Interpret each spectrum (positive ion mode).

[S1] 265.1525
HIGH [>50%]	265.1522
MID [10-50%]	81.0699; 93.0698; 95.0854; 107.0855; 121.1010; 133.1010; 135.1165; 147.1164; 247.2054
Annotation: Low-mass fragments fit 147.1164 C11H15+, 135.1165 C10H15+, 133.1010 C10H13+, 121.1010 C9H13+, 107.0855 C8H11+, 95.0854 C7H11+, 93.0698 C7H9+, 81.0699 C6H9+. Observed at 235 s.

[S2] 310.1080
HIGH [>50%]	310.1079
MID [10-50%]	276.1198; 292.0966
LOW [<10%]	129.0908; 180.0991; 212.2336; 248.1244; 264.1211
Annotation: Best ion formula, uncertain: C18H16NO4+. A better scan would help confirm this. Observed at 236 s.

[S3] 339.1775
HIGH [>50%]	339.1768 [precursor]
MID [10-50%]	71.0493 [C4H7O+]; 79.0543 [C6H7+]; 81.0701 [C6H9+]; 93.0698 [C7H9+]; 105.0699 [C8H9+]; 111.0262; 143.0853 [C11H11+]; 161.0417 [C4H10NaO5+]; 189.0722
Annotation: Ion C16H28NaO6+, likely [M+Na]+ of C16H28O6; structure open. A better scan would help confirm this. Confidence 0.81. Observed at 243 s.

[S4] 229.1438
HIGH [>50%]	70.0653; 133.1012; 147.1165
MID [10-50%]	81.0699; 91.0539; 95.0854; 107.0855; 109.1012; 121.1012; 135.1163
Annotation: Low-mass fragments fit 135.1163 C10H15+, 121.1012 C9H13+, 109.1012 C8H13+, 107.0855 C8H11+, 95.0854 C7H11+, 81.0699 C6H9+, 70.0653 C4H8N+. Possible markers: 70.0653 (proline immonium). Observed at 246 s.

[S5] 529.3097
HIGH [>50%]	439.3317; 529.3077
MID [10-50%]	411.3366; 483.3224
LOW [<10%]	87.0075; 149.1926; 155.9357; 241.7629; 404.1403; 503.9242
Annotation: Low-mass fragments fit 87.0075 C3H3O3+. Candidate ion formulas, none certain: C30H45N2O4S+ (55% of fragment height). Observed at 247 s.

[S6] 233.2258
HIGH [>50%]	81.0700 [C6H9+]; 95.0855 [C7H11+]; 159.1168
MID [10-50%]	67.0545 [C5H7+]; 109.1011 [C8H13+]; 121.1011 [C9H13+]; 123.1166 [C9H15+]; 173.1322; 201.1273; 233.2265 [precursor]
Annotation: Best ion formula, uncertain: C17H29+. The call may need more than this one scan. Confidence 0.74. Observed at 253 s.

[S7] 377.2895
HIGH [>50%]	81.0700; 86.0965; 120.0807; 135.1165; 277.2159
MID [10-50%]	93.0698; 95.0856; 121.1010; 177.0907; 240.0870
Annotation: Low-mass fragments fit 135.1165 C10H15+, 121.1010 C9H13+, 120.0807 C8H10N+, 95.0856 C7H11+, 93.0698 C7H9+, 86.0965 C5H12N+, 81.0700 C6H9+. Possible markers: 120.0807 (phenylalanine immonium), 86.0965 (leucine or isoleucine immonium). Observed at 257 s.

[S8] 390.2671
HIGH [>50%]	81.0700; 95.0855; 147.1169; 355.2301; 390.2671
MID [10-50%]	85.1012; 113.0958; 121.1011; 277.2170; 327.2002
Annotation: Mass differences fit H2O + NH3 to 355.2301. Candidate ion formulas, none certain: C20H40NO4S+ (90% of fragment height). The first would be C20H39NO4S as [M+H]+. Under C20H40NO4S+: main product ions: 355.2301 C20H35O3S+, 277.2170 C18H29O2+, 147.1169 C11H15+, 121.1011 C9H13+, 113.0958 C7H13O+, 95.0855 C7H11+, 85.1012 C6H13+, 81.0700 C6H9+. Observed at 258 s.

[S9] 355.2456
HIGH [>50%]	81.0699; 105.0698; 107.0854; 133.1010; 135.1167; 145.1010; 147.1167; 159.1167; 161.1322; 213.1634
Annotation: Low-mass fragments fit 161.1322 C12H17+, 159.1167 C12H15+, 147.1167 C11H15+, 145.1010 C11H13+, 135.1167 C10H15+, 133.1010 C10H13+, 107.0854 C8H11+, 105.0698 C8H9+, 81.0699 C6H9+. Candidate ion formulas, none certain: C18H36NaO5+ (96% of fragment height). Observed at 263 s.

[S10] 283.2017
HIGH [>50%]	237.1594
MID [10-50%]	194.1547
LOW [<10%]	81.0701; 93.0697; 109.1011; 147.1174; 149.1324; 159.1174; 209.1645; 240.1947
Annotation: Mass differences fit C2H6O to 237.1594. Low-mass fragments fit 109.1011 C8H13+, 81.0701 C6H9+. Candidate ion formulas, none certain: C15H27N2O3+ (64% of fragment height). Observed at 268 s.

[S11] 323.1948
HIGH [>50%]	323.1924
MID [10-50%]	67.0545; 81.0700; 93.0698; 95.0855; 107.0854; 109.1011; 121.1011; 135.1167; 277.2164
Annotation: Low-mass fragments fit 135.1167 C10H15+, 121.1011 C9H13+, 109.1011 C8H13+, 107.0854 C8H11+, 95.0855 C7H11+, 93.0698 C7H9+, 81.0700 C6H9+, 67.0545 C5H7+. Observed at 269 s.

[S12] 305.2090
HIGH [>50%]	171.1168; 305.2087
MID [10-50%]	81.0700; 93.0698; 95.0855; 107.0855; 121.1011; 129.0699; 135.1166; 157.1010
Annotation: Low-mass fragments fit 157.1010 C12H13+, 135.1166 C10H15+, 121.1011 C9H13+, 107.0855 C8H11+, 95.0855 C7H11+, 93.0698 C7H9+, 81.0700 C6H9+. Observed at 269 s.

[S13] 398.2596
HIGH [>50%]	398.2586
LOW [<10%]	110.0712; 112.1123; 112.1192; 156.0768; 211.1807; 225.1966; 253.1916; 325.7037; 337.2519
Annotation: Low-mass fragments fit 156.0768 C6H10N3O2+, 112.1123 C7H14N+, 110.0712 C5H8N3+. Possible markers: 110.0712 (histidine immonium). Observed at 272 s.

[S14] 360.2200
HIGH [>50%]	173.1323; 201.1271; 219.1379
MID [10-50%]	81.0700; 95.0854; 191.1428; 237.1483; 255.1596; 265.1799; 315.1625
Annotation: Mass differences fit C2H7N to 315.1625. Candidate ion formulas, none certain: C18H34NO4S+ (79% of fragment height). The first would be C18H33NO4S as [M+H]+. Under C18H34NO4S+: peaks explained: 315.1625 C16H27O4S+, 265.1799 C16H25O3+, 255.1596 C14H23O4+, 237.1483 C14H21O3+, 191.1428 C13H19O+, 173.1323 C13H17+, 95.0854 C7H11+, 81.0700 C6H9+. Observed at 280 s.

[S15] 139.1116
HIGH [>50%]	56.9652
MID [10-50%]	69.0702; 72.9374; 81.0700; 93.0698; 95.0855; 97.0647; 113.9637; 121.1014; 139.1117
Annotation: Composition C9H15O+; not identified further. Some main peaks are unassigned, so the spectrum may be mixed. Observed at 284 s.

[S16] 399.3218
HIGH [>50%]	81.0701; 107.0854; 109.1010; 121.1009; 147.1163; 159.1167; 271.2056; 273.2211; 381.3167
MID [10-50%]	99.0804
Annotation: Low-mass fragments fit 159.1167 C12H15+, 147.1163 C11H15+, 121.1009 C9H13+, 109.1010 C8H13+, 107.0854 C8H11+, 99.0804 C6H11O+, 81.0701 C6H9+. Observed at 289 s.

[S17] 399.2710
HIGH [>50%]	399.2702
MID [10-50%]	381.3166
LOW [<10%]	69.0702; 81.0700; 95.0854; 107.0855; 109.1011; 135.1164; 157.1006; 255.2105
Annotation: Low-mass fragments fit 157.1006 C12H13+, 135.1164 C10H15+, 109.1011 C8H13+, 107.0855 C8H11+, 95.0854 C7H11+, 81.0700 C6H9+, 69.0702 C5H9+. Observed at 289 s.

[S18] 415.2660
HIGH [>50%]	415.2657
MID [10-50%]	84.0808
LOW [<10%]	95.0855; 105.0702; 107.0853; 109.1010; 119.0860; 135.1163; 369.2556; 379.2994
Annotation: Low-mass fragments fit 135.1163 C10H15+, 109.1010 C8H13+, 107.0853 C8H11+, 105.0702 C8H9+, 95.0855 C7H11+, 84.0808 C5H10N+. Possible markers: 84.0808 (lysine or pipecolate immonium). Observed at 293 s.

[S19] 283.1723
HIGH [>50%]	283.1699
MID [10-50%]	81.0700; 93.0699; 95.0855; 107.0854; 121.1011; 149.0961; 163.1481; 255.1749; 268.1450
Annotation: Low-mass fragments fit 163.1481 C12H19+, 149.0961 C10H13O+, 121.1011 C9H13+, 107.0854 C8H11+, 95.0855 C7H11+, 93.0699 C7H9+, 81.0700 C6H9+. Observed at 297 s.

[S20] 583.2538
HIGH [>50%]	297.1231 [C17H17N2O3+]
MID [10-50%]	139.0843; 332.0824; 583.2558 [precursor]
LOW [<10%]	142.1591 [C9H20N+]; 381.7704; 432.3130; 446.3147
Annotation: Ion C33H35N4O6+, likely [M+H]+ of C33H34N4O6; structure open. Confidence 0.86. Observed at 300 s.

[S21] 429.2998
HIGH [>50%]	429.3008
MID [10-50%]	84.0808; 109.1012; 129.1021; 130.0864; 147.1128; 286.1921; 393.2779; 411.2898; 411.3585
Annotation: Mass differences fit H2O to 411.2898, 2 H2O to 393.2779. Low-mass fragments fit 147.1128 C6H15N2O2+, 130.0864 C6H12NO2+, 129.1021 C6H13N2O+, 109.1012 C8H13+, 84.0808 C5H10N+. Possible markers: 84.0808 (lysine or pipecolate immonium). Observed at 318 s.

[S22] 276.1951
HIGH [>50%]	258.1851 [C17H24NO+]
MID [10-50%]	240.1748 [C17H22N+]; 276.1959 [precursor]
LOW [<10%]	82.9664; 91.0545
Annotation: Ion C17H26NO2+, likely [M+H]+ of C17H25NO2; structure open. Confidence 0.77. Observed at 320 s.
Ranked candidates for C17H25NO2 [M+H]+: Magellanine, CC1=CC(=O)C23CC4CN(C)CCC4C2C(O)CC3C1 (11%) | CC1CC2CC(=O)C3CCCN4CCC5(C1)CC23C45O (6%) | something else (83%)

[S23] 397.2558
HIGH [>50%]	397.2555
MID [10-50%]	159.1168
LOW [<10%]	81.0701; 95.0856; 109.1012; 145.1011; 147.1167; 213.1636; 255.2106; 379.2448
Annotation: Mass differences fit H2O to 379.2448. Candidate ion formulas, none certain: C20H38NaO6+ (92% of fragment height). The first would be C20H38O6 as [M+Na]+. Under C20H38NaO6+: fragments: 379.2448 C20H36NaO5+, 255.2106 C19H27+, 213.1636 C16H21+, 159.1168 C12H15+, 147.1167 C11H15+, 145.1011 C11H13+, 109.1012 C8H13+, 95.0856 C7H11+, 81.0701 C6H9+. Observed at 325 s.

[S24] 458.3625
HIGH [>50%]	255.2107 [C19H27+]; 273.2213 [C19H29O+]
MID [10-50%]	114.0913 [C6H12NO+]; 147.1166 [C11H15+]; 161.1322 [C12H17+]
LOW [<10%]	107.0854 [C8H11+]; 121.1010 [C9H13+]; 133.1013 [C10H13+]; 159.1164 [C12H15+]; 173.1322 [C13H17+]
Annotation: Tentatively CC(=O)N1CC(C)CCC12OC1CC3C4CCC5CC(O)CCC5(C)C4CCC3(C)C1C2C (C29H47NO3, [M+H]+). Class: Steroids and steroid derivatives. Confidence 0.54. Observed at 325 s.
Ranked candidates for C29H47NO3 [M+H]+: CC(=O)N1CC(C)CCC12OC1CC3C4CCC5CC(O)CCC5(C)C4CCC3(C)C1C2C (54%) | CC(=O)NCC(C)CCC1=C(C)C2C(CC3C4CCC5CC(O)CCC5(C)C4CCC32C)O1 (7%) | CC(=O)OC1CCC2(C)C(CCC3C2CCC2(C)C3CC3OC4(CCC(C)CN4)C(C)C32)C1 (6%) | something else (33%)

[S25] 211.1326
HIGH [>50%]	81.0700 [C6H9+]; 147.1167 [C11H15+]
MID [10-50%]	67.0545 [C5H7+]; 91.0542 [C7H7+]; 105.0698 [C8H9+]; 119.0854 [C9H11+]; 121.1011 [C9H13+]; 123.1167 [C9H15+]; 157.1011 [C12H13+]; 175.1116 [C12H15O+]
Annotation: Tentatively the lipid FA 12:2;O2 (C12H20O4, [M+H-H2O]+). Confidence 0.51. Observed at 327 s.

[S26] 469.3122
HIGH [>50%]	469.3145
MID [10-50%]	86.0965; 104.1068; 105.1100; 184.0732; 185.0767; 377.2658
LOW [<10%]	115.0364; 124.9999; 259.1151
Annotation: Best ion formula, uncertain: C22H47NO7P+. Class: Glycerophospholipids. The selected precursor is its M+1 isotope peak. Confidence 0.86. Observed at 339 s.

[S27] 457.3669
HIGH [>50%]	138.0548; 162.0219
MID [10-50%]	81.0699 [C6H9+]; 95.0855 [C7H11+]; 107.0856 [C8H11+]; 109.1012 [C8H13+]; 121.1011 [C9H13+]; 135.1162 [C10H15+]; 189.1639 [C14H21+]; 285.2430 [C17H33O3+]
Annotation: Composition C30H49O3+; not identified further. Class: Prenol lipids. Confidence 1.00. Observed at 340 s.

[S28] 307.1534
HIGH [>50%]	67.0546 [C5H7+]; 81.0700 [C6H9+]; 95.0855 [C7H11+]; 159.1168 [C12H15+]
MID [10-50%]	109.1011 [C8H13+]; 131.0854 [C10H11+]; 137.1325 [C10H17+]; 173.1324 [C13H17+]; 201.1272 [C14H17O+]; 307.1536 [precursor]
Annotation: Best ion formula, uncertain: C15H24NaO5+. Confidence 0.70. Observed at 342 s.

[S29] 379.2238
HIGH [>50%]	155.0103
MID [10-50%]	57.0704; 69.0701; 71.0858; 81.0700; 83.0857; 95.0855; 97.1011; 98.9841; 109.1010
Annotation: Low-mass fragments fit 109.1010 C8H13+, 97.1011 C7H13+, 95.0855 C7H11+, 83.0857 C6H11+, 81.0700 C6H9+, 71.0858 C5H11+, 69.0701 C5H9+, 57.0704 C4H9+. Candidate ion formulas, none certain: C18H36O6P+ (93% of fragment height). Observed at 344 s.

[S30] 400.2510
HIGH [>50%]	67.0546 [C5H7+]; 81.0700 [C6H9+]; 95.0854 [C7H11+]
MID [10-50%]	69.0702 [C5H9+]; 93.0699 [C7H9+]; 107.0854 [C8H11+]; 109.1011 [C8H13+]; 121.1011 [C9H13+]; 135.1168 [C10H15+]; 337.2192 [C20H33O2S+]
Annotation: Ion C21H38NO4S+, likely [M+H]+ of C21H37NO4S; structure open. Confidence 0.79. Observed at 345 s.

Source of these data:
Source given for the study: environmental samples
Mass spectrometer: Q Exactive
Sample: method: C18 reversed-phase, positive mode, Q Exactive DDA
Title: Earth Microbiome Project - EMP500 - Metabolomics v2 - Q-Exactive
